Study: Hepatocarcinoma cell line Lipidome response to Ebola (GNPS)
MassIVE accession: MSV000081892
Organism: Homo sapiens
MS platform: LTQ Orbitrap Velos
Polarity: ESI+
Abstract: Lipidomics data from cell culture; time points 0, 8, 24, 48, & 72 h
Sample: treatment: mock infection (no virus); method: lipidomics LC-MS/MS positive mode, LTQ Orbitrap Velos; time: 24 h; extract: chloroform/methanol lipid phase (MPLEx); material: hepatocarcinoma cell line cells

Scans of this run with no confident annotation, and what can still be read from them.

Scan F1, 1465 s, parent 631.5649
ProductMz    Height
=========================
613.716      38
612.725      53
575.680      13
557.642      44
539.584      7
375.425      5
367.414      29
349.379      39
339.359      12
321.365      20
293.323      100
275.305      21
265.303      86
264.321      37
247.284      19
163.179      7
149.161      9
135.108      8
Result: Tentative composition C41H75O4+. This scan alone may not settle the call.

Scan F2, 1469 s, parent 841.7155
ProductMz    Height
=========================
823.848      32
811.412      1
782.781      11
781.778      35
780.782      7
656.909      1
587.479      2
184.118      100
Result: Composition C49H98N2O6P+; not identified further. This scan alone may not settle the call. Some main peaks are unassigned, so the spectrum may be mixed.

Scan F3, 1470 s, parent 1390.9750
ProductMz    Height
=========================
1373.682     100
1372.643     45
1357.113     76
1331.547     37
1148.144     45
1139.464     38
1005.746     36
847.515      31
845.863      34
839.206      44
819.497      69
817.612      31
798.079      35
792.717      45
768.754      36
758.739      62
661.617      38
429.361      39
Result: Tentative composition C75H142NO17P2+. Another ion of the same compound would help confirm this. Some main peaks are unassigned, so the spectrum may be mixed.

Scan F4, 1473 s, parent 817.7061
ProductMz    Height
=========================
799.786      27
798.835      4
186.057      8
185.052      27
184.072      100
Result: Tentative composition C47H96N2O6P+. The selected precursor is its M+2 isotope peak.

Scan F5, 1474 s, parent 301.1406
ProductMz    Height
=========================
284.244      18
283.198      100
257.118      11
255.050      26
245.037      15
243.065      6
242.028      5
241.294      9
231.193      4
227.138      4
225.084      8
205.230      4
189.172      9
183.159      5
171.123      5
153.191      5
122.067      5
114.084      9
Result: Tentative composition C16H22NaO4+. Some main peaks are unassigned, so the spectrum may be mixed.

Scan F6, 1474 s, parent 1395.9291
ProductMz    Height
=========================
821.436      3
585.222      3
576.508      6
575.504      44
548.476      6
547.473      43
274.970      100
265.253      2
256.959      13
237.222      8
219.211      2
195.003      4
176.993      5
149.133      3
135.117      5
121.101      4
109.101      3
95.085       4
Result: Ion C75H138NaO17P2+, likely [M+Na]+ of C75H138O17P2; structure open. Likely class: Glycerophospholipids. Confidence 0.82.
Fragment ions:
- 274.970 C3H10NaO9P2+
- 256.959 C3H8NaO8P2+
- 237.222 C16H29O+
- 195.003 C3H9NaO6P+
- 176.993 C3H7NaO5P+
- 135.117 C10H15+
- 121.101 C9H13+
- 95.085 C7H11+

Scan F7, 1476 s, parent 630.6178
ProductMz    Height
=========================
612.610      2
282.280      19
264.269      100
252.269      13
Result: A weak lead: Cer 42:2;O2, C42H81NO3, [M+H-H2O]+. Confidence 0.67.
Fragment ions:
- 282.280 C18H36NO+
- 264.269 C18H34N+
- 252.269 C17H34N+

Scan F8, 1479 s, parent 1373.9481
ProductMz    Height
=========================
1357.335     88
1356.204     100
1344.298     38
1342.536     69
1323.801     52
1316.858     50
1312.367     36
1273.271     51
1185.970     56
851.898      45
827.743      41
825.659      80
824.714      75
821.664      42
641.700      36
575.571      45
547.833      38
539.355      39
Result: Tentative composition C75H139O17P2+. Another ion of the same compound would help confirm this.

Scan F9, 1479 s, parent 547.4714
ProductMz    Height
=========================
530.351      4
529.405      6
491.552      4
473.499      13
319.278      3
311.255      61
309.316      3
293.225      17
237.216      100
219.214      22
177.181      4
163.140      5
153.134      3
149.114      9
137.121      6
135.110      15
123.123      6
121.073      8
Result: Tentative composition C35H63O4+.

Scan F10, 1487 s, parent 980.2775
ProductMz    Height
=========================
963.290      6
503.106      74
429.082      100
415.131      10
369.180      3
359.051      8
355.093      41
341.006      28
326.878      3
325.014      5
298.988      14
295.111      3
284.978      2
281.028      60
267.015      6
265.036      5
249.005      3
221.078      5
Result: Likely siloxane background ion. This scan alone may not settle the call. Confidence 0.93.

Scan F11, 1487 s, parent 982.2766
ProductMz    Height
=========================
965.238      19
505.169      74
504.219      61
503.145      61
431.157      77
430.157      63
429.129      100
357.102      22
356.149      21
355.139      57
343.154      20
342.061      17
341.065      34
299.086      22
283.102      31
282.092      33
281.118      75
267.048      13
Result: Tentative composition C43H52NO25+. This scan alone may not settle the call. Confidence 0.64.
Fragment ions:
- 505.169 C25H29O11+
- 504.219 C33H30NO4+
- 431.157 C19H27O11+
- 430.157 C15H28NO13+
- 429.129 C33H17O+
- 357.102 C12H21O12+
- 356.149 C20H22NO5+
- 355.139 C17H23O8+
- 343.154 C20H23O5+
- 342.061 C17H12NO7+
- 283.102 C10H19O9+
- 282.092 C20H12NO+
- 281.118 C18H17O3+

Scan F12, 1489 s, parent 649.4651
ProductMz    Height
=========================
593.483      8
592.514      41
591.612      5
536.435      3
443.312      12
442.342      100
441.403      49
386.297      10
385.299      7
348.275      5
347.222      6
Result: Composition C42H64O3P+; not identified further. The selected precursor is its M+2 isotope peak.

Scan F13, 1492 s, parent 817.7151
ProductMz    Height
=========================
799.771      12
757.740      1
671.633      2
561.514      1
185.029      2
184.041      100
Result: Tentative composition C47H98N2O6P+. This scan alone may not settle the call.

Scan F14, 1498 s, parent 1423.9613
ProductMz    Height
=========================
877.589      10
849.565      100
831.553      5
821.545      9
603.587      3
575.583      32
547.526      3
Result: Tentative composition C77H142NaO17P2+. This scan alone may not settle the call. Some main peaks are unassigned, so the spectrum may be mixed.

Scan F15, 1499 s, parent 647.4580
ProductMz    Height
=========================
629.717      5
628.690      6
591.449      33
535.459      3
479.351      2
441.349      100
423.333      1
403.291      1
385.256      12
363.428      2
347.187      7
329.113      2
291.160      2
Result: [M+H]+ of C42H63O3P; best candidate, uncertain: Irgafos 168, CC(C)(C)c1ccc(OP(Oc2ccc(C(C)(C)C)cc2C(C)(C)C)Oc2ccc(C(C)(C)C)cc2C(C)(C)C)c(C(C)(C)C)c1. This scan alone may not settle the call. Confidence 0.65.
Fragment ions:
- 441.349 C26H50O3P+
Ranked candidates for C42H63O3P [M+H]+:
- Irgafos 168, CC(C)(C)c1ccc(OP(Oc2ccc(C(C)(C)C)cc2C(C)(C)C)Oc2ccc(C(C)(C)C)cc2C(C)(C)C)c(C(C)(C)C)c1 (0.65)
- none of these (0.35)

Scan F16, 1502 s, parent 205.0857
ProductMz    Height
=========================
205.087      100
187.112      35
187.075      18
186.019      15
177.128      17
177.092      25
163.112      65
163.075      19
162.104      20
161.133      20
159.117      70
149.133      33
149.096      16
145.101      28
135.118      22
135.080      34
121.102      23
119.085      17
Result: Tentative composition C12H13O3+. May be an in-source fragment.

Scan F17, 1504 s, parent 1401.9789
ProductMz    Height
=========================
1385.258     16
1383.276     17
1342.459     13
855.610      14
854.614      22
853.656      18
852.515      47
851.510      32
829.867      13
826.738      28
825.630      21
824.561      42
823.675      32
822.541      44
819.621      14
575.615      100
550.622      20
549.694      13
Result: Tentative composition C77H143O17P2+. Another ion of the same compound would help confirm this. Some main peaks are unassigned, so the spectrum may be mixed.

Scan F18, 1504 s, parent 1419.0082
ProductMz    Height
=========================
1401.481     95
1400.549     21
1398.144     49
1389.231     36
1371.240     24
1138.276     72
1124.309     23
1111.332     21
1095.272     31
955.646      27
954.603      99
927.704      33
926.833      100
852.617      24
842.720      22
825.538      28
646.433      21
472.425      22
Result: Tentative composition C77H146NO17P2+. Another ion of the same compound would help confirm this.

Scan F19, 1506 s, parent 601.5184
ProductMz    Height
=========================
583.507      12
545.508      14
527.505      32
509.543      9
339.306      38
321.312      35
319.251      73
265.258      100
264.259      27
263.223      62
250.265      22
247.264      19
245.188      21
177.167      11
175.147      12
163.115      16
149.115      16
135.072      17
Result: Tentative composition C39H69O4+.

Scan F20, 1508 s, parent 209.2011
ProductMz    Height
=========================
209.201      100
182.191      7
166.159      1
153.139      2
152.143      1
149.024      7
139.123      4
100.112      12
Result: Ion C13H25N2+, likely [M+H]+ of C13H24N2; structure open. Confidence 0.80.
Fragment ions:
- 209.201 precursor
- 182.191 C12H24N+ (loss of HCN)
- 166.159 C11H20N+ (loss of C2H5N)
- 153.139 C9H17N2+ (loss of C4H8)
- 152.143 C10H18N+ (loss of C3H7N)
- 139.123 C8H15N2+ (loss of C5H10)
- 100.112 C6H14N+

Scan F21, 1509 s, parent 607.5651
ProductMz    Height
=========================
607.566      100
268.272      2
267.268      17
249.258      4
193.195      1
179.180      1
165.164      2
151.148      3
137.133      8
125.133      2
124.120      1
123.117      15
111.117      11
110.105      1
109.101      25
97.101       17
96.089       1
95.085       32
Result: Composition C39H75O4+; not identified further. Likely class: Glycerolipids. Confidence 1.00.
Fragment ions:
- 607.566 precursor
- 267.268 C18H35O+
- 249.258 C18H33+
- 165.164 C12H21+
- 151.148 C11H19+
- 137.133 C10H17+
- 125.133 C9H17+
- 123.117 C9H15+
- 111.117 C8H15+
- 109.101 C8H13+
- 97.101 C7H13+
- 95.085 C7H11+

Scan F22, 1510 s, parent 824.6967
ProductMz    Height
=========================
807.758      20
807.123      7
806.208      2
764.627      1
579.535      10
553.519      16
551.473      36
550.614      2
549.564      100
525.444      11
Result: Tentative composition C49H94NO8+. This scan alone may not settle the call.

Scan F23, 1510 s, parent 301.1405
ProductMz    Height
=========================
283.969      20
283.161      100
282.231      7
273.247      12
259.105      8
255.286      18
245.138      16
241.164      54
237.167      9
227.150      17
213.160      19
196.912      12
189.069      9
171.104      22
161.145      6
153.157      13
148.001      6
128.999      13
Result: Composition C16H22NaO4+; not identified further. Another ion of the same compound would help confirm this.

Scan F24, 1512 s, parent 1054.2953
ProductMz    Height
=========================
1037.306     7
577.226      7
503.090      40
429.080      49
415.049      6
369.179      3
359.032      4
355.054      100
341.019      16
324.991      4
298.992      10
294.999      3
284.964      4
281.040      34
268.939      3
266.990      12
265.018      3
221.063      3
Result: Likely siloxane background ion. This scan alone may not settle the call. Confidence 0.93.

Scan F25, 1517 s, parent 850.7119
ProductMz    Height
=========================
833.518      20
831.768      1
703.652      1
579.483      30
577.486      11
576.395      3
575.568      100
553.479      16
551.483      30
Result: Tentative composition C51H96NO8+. This scan alone may not settle the call.
